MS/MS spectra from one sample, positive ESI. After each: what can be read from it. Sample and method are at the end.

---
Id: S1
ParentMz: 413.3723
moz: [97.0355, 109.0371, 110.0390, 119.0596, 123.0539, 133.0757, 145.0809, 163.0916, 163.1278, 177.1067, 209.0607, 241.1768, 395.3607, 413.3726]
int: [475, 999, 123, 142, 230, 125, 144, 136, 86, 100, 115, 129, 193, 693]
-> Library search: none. No confident formula. Mass differences fit H2O to 395.3607. Small ions: 133.0757 C8H9N2+. RT = 7.6 min

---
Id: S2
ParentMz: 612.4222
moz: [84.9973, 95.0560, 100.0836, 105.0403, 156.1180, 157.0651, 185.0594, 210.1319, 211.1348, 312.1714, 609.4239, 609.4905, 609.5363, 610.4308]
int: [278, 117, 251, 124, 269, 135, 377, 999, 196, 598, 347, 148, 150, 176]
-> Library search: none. No confident formula. RT = 7.2 min

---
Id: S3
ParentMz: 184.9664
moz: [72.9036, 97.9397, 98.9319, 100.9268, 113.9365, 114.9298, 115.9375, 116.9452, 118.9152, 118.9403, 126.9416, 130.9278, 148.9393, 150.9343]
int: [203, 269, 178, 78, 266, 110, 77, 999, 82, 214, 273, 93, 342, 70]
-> Likely inorganic or metal-containing ion. Estimated probability 0.80. RT = 9.9 min

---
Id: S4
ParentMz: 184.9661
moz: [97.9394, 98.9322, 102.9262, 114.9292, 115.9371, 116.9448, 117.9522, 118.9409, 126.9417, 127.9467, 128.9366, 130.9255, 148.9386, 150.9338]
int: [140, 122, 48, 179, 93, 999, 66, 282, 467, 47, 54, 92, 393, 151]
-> Likely inorganic or metal-containing ion. Estimated probability 0.80. RT = 9.7 min

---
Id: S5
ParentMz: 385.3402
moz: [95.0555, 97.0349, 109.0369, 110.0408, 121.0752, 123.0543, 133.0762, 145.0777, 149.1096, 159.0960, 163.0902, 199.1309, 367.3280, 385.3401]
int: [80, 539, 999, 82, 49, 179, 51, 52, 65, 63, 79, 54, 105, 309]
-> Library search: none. No confident formula. Mass differences fit H2O to 367.3280. Small ions: 133.0762 C8H9N2+. RT = 7.0 min

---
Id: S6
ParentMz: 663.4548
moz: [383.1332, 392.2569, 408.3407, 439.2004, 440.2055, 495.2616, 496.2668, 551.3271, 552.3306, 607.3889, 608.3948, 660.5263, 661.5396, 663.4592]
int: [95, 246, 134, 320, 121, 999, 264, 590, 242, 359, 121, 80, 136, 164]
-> The ion is C42H64O4P+. This scan alone may not settle the call. RT = 8.0 min

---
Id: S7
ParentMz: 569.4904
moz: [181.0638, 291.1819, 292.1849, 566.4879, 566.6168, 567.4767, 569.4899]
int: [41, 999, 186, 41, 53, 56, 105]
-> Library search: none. Formula candidates: C33H65N2O5+, score 0.21. RT = 8.6 min

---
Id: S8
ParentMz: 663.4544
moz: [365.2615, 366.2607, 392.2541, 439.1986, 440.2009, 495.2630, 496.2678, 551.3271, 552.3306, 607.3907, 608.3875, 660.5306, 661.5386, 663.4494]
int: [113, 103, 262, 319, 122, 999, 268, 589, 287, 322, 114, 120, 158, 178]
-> The ion is C42H64O4P+. This scan alone may not settle the call. RT = 7.9 min

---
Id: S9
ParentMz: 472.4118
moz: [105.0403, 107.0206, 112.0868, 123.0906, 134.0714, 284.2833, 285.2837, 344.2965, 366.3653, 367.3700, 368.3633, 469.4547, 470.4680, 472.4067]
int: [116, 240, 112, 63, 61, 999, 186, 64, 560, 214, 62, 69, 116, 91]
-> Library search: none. No confident formula. Small ions: 134.0714 C7H8N3+, 112.0868 C5H10N3+. RT = 7.3 min

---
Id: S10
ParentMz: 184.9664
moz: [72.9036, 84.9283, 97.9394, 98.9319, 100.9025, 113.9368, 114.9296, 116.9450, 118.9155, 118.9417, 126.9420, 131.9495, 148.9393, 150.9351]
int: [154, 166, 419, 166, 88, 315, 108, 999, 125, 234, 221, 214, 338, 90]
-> Likely inorganic or metal-containing ion. Estimated probability 0.80. RT = 9.9 min

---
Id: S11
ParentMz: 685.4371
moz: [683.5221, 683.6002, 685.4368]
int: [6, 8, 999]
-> The ion is C42H63NaO4P+. Another ion of the same compound would help confirm this. RT = 7.9 min

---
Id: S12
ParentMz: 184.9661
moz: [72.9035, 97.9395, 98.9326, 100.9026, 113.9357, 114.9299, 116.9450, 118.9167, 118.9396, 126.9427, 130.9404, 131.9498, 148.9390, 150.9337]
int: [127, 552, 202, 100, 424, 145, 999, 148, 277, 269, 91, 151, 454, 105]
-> Likely inorganic or metal-containing ion. Estimated probability 0.80. RT = 9.9 min

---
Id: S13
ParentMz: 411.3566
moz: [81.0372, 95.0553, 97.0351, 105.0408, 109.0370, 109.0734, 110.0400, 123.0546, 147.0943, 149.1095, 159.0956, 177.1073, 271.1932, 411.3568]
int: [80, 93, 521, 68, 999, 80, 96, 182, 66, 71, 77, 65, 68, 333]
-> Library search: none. No confident formula. RT = 7.1 min

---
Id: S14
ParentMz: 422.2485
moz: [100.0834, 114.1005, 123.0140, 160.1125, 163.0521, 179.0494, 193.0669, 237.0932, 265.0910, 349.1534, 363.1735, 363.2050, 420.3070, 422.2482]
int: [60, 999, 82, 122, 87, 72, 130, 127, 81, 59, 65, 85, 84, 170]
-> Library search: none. No confident formula. Small ions: 160.1125 C11H14N+. RT = 9.0 min

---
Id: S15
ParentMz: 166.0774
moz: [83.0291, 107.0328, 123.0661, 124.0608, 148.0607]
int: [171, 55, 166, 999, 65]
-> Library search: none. No confident formula. RT = 9.3 min

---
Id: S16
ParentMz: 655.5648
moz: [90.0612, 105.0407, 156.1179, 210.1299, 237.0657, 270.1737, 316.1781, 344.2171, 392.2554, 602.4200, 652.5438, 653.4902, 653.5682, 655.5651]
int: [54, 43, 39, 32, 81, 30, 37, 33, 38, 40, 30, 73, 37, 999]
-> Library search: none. No confident formula. RT = 7.3 min

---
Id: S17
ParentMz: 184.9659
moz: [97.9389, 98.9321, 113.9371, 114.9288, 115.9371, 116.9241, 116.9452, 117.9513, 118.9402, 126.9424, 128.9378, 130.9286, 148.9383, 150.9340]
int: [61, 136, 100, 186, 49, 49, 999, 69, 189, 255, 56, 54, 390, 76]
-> Likely inorganic or metal-containing ion. Estimated probability 0.80. RT = 9.7 min

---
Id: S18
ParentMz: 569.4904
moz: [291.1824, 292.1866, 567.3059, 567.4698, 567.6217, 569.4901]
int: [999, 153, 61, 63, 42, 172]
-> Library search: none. Formula candidates: C33H65N2O5+, score 0.10. RT = 8.6 min

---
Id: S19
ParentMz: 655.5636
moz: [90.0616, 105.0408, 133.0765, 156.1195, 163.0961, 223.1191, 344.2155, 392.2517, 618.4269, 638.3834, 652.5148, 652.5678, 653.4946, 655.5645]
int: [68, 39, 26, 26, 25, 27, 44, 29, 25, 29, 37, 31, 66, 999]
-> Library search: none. No confident formula. Small ions: 133.0765 C8H9N2+. RT = 7.3 min

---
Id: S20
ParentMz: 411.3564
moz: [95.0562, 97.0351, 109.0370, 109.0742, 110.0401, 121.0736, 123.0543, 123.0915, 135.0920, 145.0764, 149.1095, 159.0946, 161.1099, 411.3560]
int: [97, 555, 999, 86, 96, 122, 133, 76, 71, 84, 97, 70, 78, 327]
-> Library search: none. No confident formula. Small ions: 145.0764 C9H9N2+, 135.0920 C8H11N2+, 123.0915 C7H11N2+. RT = 7.1 min

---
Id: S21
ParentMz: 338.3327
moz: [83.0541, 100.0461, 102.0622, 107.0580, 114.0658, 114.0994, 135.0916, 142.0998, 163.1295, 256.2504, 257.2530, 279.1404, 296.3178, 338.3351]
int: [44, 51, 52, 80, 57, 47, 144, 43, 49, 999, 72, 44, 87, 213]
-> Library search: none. No confident formula. Small ions: 135.0916 C8H11N2+, 114.0658 C4H8N3O+. RT = 7.2 min

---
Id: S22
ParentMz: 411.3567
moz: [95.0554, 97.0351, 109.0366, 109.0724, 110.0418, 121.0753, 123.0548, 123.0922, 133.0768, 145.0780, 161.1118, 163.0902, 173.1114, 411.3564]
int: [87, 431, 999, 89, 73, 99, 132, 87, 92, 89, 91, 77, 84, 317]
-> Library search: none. No confident formula. Small ions: 123.0922 C7H11N2+. RT = 7.0 min

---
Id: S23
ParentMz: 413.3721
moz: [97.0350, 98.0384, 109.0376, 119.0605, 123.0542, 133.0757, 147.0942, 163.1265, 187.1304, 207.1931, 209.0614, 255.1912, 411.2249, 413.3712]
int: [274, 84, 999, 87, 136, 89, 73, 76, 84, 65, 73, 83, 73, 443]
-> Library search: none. No confident formula. Small ions: 133.0757 C8H9N2+, 119.0605 C7H7N2+. RT = 7.6 min

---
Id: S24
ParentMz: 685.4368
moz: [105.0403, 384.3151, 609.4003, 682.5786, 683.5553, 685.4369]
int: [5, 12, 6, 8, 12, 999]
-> Tentative composition C42H63NaO4P+. Another ion of the same compound would help confirm this. RT = 7.9 min

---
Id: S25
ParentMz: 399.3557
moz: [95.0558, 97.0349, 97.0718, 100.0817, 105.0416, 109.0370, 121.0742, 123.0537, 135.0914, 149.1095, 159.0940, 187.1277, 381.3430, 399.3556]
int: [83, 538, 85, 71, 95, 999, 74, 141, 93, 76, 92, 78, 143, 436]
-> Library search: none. No confident formula. Small ions: 135.0914 C8H11N2+. RT = 7.2 min

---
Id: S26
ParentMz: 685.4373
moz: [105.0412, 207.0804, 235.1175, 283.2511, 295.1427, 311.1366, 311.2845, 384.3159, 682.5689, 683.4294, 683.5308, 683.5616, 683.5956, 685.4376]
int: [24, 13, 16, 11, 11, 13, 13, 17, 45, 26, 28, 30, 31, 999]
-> The ion is C42H63NaO4P+. Another ion of the same compound would help confirm this. RT = 7.9 min

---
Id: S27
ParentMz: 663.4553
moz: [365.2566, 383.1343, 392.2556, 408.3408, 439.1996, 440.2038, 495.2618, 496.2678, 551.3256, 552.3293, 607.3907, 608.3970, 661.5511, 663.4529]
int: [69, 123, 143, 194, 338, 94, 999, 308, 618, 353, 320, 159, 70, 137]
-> The ion is C42H64O4P+. This scan alone may not settle the call. RT = 8.0 min

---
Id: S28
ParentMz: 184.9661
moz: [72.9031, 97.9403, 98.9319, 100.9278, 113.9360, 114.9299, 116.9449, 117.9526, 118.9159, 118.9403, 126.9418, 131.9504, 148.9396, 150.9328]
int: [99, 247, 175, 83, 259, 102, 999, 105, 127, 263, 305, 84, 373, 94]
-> Likely inorganic or metal-containing ion. Estimated probability 0.80. RT = 9.8 min

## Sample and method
Source: Moorena bouillonii
Mass spectrometer: impact HD
Material: cyanobacterial biomass
Shrimp association: shrimp
Setting: Guam
Extract: dichloromethane-methanol (2:1)
Latitude and longitude as deposited: 13.32 N, 144.65 E
Dataset: Moorena bouillonii extracts
Repository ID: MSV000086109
